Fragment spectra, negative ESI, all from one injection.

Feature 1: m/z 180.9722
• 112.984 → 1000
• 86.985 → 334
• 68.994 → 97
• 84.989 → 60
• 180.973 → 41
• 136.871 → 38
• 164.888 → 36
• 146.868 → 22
Likely inorganic or metal-containing ion. (p = 0.80). It comes off at 1718 s. Energy setting: 21.5.

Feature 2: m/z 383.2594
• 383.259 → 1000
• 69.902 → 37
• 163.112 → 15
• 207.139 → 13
Ion C25H35O3-, likely [M-H]- of C25H36O3; structure open. It comes off at 1718 s. Energy setting: 21.5.

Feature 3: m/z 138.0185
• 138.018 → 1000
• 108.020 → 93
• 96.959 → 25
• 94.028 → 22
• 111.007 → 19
Likely inorganic or metal-containing ion. A better scan would help confirm this. (p = 0.78). It comes off at 1718 s. Energy setting: 21.5.

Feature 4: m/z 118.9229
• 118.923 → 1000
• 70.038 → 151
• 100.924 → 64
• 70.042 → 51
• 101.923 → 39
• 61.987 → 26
Likely inorganic or metal-containing ion. A better scan would help confirm this. (p = 0.78) The spectrum may be mixed. It comes off at 1720 s. Energy setting: 21.5.

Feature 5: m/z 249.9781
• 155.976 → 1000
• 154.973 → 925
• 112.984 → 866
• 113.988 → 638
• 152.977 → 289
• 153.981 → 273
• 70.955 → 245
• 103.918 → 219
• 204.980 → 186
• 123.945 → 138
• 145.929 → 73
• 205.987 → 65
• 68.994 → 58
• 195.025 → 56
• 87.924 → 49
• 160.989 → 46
Likely inorganic or metal-containing ion. (p = 0.80) The spectrum may be mixed. It comes off at 1720 s. Energy setting: 21.5.

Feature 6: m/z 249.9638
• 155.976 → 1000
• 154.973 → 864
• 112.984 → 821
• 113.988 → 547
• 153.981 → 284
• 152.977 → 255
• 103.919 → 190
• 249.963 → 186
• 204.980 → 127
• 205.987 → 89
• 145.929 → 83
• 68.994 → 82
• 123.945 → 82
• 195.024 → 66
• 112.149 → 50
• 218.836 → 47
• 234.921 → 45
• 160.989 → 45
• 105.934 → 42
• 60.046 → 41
Likely inorganic or metal-containing ion. (p = 0.80) The spectrum may be mixed. It comes off at 1720 s. Energy setting: 21.5.

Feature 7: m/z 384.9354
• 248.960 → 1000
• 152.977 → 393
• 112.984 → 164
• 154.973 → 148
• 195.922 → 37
Likely inorganic or metal-containing ion. (p = 0.80) The spectrum may be mixed. It comes off at 1719 s. Energy setting: 21.5.

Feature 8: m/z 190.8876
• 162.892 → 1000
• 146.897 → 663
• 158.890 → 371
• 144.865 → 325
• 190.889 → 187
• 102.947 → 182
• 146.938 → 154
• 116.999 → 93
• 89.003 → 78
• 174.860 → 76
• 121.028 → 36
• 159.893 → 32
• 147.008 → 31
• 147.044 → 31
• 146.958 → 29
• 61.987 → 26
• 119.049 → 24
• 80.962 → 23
Likely inorganic or metal-containing ion. (p = 0.80) The spectrum may be mixed. It comes off at 1720 s. Energy setting: 21.5.

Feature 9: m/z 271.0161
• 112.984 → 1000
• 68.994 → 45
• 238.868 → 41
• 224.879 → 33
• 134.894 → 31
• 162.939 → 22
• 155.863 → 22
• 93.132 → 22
Likely inorganic or metal-containing ion. (p = 0.80). It comes off at 1718 s. Energy setting: 21.5.

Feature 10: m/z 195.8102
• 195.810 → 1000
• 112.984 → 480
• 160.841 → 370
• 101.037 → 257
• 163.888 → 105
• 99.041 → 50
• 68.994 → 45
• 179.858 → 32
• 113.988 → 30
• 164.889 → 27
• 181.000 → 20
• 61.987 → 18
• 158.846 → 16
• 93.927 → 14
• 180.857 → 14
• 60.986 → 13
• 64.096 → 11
Likely inorganic or metal-containing ion. (p = 0.80). It comes off at 1720 s. Energy setting: 21.5.

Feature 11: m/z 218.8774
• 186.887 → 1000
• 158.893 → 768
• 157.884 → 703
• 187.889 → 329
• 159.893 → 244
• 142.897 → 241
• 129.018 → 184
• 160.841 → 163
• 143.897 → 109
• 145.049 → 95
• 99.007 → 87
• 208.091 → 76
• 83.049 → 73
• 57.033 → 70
Likely inorganic or metal-containing ion. (p = 0.80). It comes off at 1719 s. Energy setting: 21.5.

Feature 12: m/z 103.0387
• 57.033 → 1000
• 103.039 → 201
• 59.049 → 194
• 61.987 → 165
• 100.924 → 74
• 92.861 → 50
Precursor loses CO2 to 59.049, CH2O2 to 57.033. Formula: undetermined. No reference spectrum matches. It comes off at 1717 s. Energy setting: 21.5.

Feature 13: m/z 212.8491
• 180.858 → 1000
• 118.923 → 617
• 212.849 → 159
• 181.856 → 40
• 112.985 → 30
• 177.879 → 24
Likely inorganic or metal-containing ion. (p = 0.80) The spectrum may be mixed. It comes off at 1720 s. Energy setting: 21.5.

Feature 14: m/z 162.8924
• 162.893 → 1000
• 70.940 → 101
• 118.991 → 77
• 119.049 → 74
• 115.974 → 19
Likely inorganic or metal-containing ion. A better scan would help confirm this. (p = 0.78) The spectrum may be mixed. It comes off at 1721 s. Energy setting: 21.5.

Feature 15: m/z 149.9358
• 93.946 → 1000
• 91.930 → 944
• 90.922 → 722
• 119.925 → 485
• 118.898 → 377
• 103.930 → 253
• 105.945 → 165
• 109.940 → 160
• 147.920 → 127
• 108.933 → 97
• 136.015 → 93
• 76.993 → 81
Likely inorganic or metal-containing ion. (p = 0.80). It comes off at 1720 s. Energy setting: 21.5.

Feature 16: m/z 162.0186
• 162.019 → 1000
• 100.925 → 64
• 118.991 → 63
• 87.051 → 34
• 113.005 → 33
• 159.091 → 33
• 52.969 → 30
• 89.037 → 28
Likely inorganic or metal-containing ion. A better scan would help confirm this. (p = 0.78) The spectrum may be mixed. It comes off at 1719 s. Energy setting: 21.5.

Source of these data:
Sample origin: Solanum lycopersicum
Mass spectrometer: Thermo Q Exactive Plus Orbitrap
Extract: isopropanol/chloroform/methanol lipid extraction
Method: C30 reversed phase, negative mode
Strain: Moneymaker
Material: roots
Treatment: hypoxia (48 h waterlogging)
Sample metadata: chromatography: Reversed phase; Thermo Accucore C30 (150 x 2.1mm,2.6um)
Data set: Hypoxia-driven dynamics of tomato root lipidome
